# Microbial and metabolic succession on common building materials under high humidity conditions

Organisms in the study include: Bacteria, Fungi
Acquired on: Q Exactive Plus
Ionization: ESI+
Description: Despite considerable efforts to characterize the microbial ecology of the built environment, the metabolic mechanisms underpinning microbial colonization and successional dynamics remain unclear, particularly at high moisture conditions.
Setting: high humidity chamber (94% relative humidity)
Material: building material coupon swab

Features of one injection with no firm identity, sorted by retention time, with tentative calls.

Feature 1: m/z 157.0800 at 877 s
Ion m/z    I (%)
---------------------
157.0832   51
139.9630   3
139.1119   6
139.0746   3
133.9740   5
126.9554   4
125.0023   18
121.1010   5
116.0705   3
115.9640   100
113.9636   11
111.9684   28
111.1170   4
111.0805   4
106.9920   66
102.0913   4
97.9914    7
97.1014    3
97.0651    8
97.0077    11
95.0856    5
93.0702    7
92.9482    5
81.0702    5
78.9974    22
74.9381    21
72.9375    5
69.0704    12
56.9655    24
Low-mass fragments fit 93.0702 C7H9+, 81.0702 C6H9+, 69.0704 C5H9+. Formula: undetermined. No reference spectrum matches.

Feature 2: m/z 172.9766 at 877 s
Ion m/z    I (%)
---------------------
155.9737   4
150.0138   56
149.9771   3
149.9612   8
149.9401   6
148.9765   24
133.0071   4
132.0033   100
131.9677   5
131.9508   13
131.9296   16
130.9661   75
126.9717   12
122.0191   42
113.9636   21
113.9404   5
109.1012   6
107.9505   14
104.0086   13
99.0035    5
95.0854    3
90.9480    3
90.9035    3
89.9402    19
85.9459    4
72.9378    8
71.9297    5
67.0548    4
Likely inorganic or metal-containing ion.

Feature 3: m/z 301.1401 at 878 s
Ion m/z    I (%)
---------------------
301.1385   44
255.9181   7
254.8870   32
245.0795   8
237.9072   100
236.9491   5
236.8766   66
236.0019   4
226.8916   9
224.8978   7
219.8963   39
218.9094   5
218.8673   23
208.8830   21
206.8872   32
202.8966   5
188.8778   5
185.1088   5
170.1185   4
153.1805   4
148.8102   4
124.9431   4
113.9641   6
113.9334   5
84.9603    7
Tentative composition C18H21O4+. Possibly formed in the source. Some main peaks are unassigned, so the spectrum may be mixed.
